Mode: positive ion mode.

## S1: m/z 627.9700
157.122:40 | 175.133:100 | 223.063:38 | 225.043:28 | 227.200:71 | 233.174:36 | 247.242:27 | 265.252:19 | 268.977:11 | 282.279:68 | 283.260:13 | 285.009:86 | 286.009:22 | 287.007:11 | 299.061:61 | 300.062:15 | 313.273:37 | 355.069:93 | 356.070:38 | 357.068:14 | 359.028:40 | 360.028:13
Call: Formula: undetermined. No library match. RT 2412 s.

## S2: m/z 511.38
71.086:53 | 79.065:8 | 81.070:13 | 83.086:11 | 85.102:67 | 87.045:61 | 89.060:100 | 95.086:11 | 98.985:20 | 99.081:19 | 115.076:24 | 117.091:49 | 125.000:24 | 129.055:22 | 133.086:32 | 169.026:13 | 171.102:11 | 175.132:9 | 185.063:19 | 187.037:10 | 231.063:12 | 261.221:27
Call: Low-mass fragments fit 117.091 C6H13O2+, 115.076 C6H11O2+, 99.081 C6H11O+, 95.086 C7H11+, 89.060 C4H9O2+, 87.045 C4H7O2+, 85.102 C6H13+, 83.086 C6H11+, 81.070 C6H9+, 71.086 C5H11+. Formula: undetermined. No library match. RT 2412 s.

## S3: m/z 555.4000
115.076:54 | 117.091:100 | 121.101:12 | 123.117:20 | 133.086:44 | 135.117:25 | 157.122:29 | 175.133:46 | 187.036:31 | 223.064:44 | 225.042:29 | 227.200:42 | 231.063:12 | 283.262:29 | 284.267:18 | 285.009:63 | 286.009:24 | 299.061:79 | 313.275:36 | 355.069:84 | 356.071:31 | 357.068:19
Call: Low-mass fragments fit 135.117 C10H15+, 123.117 C9H15+, 121.101 C9H13+, 117.091 C6H13O2+, 115.076 C6H11O2+. Formula: undetermined. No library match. RT 2412 s.

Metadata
Organism or sample type: Theonella swinhoei
Instrument: Q Exactive
Preparation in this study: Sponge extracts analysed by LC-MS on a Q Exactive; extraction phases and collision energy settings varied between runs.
Data set: Theonella swinhoei (white chemotype)
